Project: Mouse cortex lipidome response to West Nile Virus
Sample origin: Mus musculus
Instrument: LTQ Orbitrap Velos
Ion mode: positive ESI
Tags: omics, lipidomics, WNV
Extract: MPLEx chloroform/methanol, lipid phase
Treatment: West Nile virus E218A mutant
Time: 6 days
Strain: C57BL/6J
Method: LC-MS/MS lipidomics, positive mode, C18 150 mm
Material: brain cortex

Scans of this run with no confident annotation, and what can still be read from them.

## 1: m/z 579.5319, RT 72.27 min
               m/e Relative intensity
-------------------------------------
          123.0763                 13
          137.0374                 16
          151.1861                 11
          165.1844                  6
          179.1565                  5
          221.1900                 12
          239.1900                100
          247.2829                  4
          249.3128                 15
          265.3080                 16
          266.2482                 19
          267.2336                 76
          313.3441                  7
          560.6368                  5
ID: Composition C37H71O4+; not identified further. This scan alone may not settle the call.

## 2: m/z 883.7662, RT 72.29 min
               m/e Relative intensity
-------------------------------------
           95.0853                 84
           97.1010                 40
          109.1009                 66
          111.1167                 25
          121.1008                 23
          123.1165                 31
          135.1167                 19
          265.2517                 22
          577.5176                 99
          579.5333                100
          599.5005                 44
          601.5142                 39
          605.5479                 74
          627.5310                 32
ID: Ion C55H104NaO6+, likely [M+Na]+ of C55H104O6; structure open. Class: Glycerolipids. This scan alone may not settle the call.
Fragment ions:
  95.0853: C7H11+
  97.1010: C7H13+
  109.1009: C8H13+
  111.1167: C8H15+
  121.1008: C9H13+
  123.1165: C9H15+
  135.1167: C10H15+
  265.2517: C18H33O+
  599.5005: C37H68NaO4+
  601.5142: C37H70NaO4+
  627.5310: C39H72NaO4+

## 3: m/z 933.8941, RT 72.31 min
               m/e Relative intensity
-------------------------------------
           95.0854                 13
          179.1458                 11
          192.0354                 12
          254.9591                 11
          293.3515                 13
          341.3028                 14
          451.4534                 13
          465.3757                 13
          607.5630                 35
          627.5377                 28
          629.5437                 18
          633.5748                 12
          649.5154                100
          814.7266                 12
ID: Ion formula probably C59H117N2O5+. Another ion of the same compound would help confirm this.

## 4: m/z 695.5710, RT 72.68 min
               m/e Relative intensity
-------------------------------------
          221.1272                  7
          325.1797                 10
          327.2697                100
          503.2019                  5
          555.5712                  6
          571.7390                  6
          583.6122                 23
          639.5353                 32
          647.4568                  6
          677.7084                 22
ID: Composition C47H76NaO2+; not identified further. This scan alone may not settle the call.

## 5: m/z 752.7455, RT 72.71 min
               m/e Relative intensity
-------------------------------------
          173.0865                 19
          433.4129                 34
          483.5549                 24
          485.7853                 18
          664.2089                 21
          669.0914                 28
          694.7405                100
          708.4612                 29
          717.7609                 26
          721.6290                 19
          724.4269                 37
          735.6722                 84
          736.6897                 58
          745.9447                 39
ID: Ion formula probably C48H98NO4+. This scan alone may not settle the call.

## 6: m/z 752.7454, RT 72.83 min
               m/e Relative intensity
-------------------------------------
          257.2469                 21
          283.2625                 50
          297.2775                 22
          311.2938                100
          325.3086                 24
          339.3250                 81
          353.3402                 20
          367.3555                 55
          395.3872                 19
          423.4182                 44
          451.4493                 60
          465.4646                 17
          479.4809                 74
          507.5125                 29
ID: Ion formula probably C48H98NO4+.
Fragment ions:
  257.2469: C16H33O2+
  283.2625: C18H35O2+
  297.2775: C19H37O2+
  311.2938: C20H39O2+
  325.3086: C21H41O2+
  339.3250: C22H43O2+
  353.3402: C23H45O2+
  367.3555: C24H47O2+
  395.3872: C26H51O2+
  423.4182: C28H55O2+
  451.4493: C30H59O2+
  465.4646: C31H61O2+
  479.4809: C32H63O2+
  507.5125: C34H67O2+

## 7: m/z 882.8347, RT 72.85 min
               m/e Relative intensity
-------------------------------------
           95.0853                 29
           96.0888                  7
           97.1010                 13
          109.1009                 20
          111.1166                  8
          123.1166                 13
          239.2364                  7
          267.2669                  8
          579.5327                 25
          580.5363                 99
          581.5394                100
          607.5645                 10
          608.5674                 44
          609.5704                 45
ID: Ion formula probably C55H110NO6+. What was isolated is the M+2 isotope of that ion.

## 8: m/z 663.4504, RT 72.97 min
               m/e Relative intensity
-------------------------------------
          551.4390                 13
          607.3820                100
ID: Ion formula probably C42H64O4P+. Much of the strong signal is not assigned to this ion.

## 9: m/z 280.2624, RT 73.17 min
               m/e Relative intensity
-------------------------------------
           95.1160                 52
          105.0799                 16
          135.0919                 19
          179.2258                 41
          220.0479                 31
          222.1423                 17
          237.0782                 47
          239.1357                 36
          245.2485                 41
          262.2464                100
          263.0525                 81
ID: Composition C18H34NO+; not identified further. This scan alone may not settle the call.

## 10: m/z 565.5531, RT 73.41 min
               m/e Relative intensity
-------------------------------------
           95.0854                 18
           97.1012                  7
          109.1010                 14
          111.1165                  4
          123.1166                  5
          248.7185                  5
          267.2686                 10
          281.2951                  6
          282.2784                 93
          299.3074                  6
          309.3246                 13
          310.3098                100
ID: Ion formula probably C37H73O3+. This scan alone may not settle the call. Much of the strong signal is not assigned to this ion.

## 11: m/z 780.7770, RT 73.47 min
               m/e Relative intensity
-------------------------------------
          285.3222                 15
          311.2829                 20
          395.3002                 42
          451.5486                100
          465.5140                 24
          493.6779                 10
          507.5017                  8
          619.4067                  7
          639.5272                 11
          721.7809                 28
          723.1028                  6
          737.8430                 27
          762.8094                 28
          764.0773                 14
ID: Ion formula probably C50H102NO4+. This scan alone may not settle the call.

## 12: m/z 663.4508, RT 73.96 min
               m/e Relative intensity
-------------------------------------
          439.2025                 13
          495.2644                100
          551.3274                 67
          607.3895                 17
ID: [M+H]+ of C42H63O4P, probably Tris(2,4-di-tert-butylphenyl)phosphate, CC(C)(C)c1ccc(OP(=O)(Oc2ccc(C(C)(C)C)cc2C(C)(C)C)Oc2ccc(C(C)(C)C)cc2C(C)(C)C)c(C(C)(C)C)c1. Class: Organic phosphoric acids and derivatives.
Fragment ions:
  439.2025: C26H32O4P+
  495.2644: C30H40O4P+
  551.3274: C34H48O4P+
  607.3895: C38H56O4P+
Candidates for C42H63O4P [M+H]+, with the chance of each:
  Tris(2,4-di-tert-butylphenyl)phosphate, CC(C)(C)c1ccc(OP(=O)(Oc2ccc(C(C)(C)C)cc2C(C)(C)C)Oc2ccc(C(C)(C)C)cc2C(C)(C)C)c(C(C)(C)C)c1: 0.80
  tris(3,5-ditert-butylphenyl) phosphate, CC(C)(C)c1cc(OP(=O)(Oc2cc(C(C)(C)C)cc(C(C)(C)C)c2)Oc2cc(C(C)(C)C)cc(C(C)(C)C)c2)cc(C(C)(C)C)c1: 0.04
  other: 0.16

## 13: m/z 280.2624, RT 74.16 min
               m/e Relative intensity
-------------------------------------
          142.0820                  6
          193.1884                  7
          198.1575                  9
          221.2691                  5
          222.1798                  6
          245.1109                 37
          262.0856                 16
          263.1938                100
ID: Composition C18H34NO+; not identified further. This scan alone may not settle the call. Much of the strong signal is not assigned to this ion.

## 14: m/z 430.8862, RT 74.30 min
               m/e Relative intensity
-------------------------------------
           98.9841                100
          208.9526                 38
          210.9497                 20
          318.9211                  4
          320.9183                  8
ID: Reads as inorganic or metal-containing ion.

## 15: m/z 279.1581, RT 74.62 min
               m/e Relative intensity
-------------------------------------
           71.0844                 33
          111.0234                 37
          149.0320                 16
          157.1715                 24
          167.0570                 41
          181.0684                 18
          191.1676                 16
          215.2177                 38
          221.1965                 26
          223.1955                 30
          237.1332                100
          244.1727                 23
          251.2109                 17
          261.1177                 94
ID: Composition C16H23O4+; not identified further. This scan alone may not settle the call.

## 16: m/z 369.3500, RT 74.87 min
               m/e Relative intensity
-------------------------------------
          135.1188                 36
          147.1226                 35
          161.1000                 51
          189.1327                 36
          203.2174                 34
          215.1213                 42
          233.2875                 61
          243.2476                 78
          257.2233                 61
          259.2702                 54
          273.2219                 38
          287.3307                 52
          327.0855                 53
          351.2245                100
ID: Composition C27H45+; not identified further. This scan alone may not settle the call. Much of the strong signal is not assigned to this ion.

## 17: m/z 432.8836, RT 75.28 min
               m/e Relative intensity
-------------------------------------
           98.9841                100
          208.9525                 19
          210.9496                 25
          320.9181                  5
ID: Reads as inorganic or metal-containing ion.

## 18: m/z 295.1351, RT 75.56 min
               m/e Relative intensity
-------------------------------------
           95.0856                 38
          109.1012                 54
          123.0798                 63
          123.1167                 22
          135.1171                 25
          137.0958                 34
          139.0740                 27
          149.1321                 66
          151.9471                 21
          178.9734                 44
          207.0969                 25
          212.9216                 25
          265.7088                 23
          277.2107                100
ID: By mass alone: 149.1321 C11H17+, 137.0958 C9H13O+, 135.1171 C10H15+, 123.1167 C9H15+, 109.1012 C8H13+, 95.0856 C7H11+. Formula: undetermined. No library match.

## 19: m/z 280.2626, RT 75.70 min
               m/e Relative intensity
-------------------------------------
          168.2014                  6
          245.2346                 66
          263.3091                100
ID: Composition C18H34NO+; not identified further. This scan alone may not settle the call. Much of the strong signal is not assigned to this ion.

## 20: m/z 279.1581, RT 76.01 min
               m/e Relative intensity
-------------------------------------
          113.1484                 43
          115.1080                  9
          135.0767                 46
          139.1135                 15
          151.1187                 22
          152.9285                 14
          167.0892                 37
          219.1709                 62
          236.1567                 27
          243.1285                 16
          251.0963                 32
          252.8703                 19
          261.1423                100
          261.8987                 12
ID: Composition C16H23O4+; not identified further. This scan alone may not settle the call.

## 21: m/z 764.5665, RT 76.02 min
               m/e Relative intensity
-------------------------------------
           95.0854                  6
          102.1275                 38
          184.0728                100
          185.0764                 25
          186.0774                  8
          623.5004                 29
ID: By mass alone: 102.1275 C6H16N+, 95.0854 C7H11+. Formula: undetermined. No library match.

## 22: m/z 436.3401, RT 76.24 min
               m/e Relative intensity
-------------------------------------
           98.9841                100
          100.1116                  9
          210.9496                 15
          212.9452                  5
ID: Ion formula probably C26H46NO4+. This scan alone may not settle the call. Much of the strong signal is not assigned to this ion.

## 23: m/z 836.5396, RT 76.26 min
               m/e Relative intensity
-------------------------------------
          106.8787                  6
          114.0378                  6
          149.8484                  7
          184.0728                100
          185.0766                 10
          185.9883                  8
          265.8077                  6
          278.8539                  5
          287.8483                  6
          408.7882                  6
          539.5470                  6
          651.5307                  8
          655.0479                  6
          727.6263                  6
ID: Ion C46H79NO10P+, likely [M+H]+ of C46H78NO10P; structure open. Class: Glycerophospholipids.
Fragment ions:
  184.0728: C5H15NO4P+

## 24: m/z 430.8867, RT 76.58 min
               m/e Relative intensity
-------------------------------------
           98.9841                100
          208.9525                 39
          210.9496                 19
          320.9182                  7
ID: Reads as inorganic or metal-containing ion.

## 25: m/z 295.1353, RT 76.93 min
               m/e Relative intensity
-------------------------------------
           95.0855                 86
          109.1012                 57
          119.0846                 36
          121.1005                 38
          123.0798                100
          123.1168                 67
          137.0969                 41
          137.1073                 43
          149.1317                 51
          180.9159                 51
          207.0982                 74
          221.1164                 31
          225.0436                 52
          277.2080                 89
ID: By mass alone: 149.1317 C11H17+, 123.1168 C9H15+, 121.1005 C9H13+, 119.0846 C9H11+, 109.1012 C8H13+, 95.0855 C7H11+. Formula: undetermined. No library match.

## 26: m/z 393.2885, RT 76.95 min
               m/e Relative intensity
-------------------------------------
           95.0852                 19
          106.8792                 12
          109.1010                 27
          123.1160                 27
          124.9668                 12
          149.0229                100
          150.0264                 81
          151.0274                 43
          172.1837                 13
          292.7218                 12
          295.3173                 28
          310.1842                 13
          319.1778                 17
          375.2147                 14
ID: By mass alone: 123.1160 C9H15+, 109.1010 C8H13+, 95.0852 C7H11+. Formula: undetermined. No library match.

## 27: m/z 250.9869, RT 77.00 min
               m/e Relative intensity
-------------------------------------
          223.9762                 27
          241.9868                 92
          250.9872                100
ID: Reads as inorganic or metal-containing ion.

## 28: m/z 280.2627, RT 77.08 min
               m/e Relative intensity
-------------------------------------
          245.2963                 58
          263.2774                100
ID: Composition C18H34NO+; not identified further. This scan alone may not settle the call. Much of the strong signal is not assigned to this ion.

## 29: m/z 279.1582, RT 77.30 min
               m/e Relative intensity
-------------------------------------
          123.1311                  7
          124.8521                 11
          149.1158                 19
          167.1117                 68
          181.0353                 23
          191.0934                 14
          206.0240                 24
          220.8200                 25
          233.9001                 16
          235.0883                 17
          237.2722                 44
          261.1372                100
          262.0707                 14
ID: Composition C16H23O4+; not identified further. This scan alone may not settle the call. Much of the strong signal is not assigned to this ion.
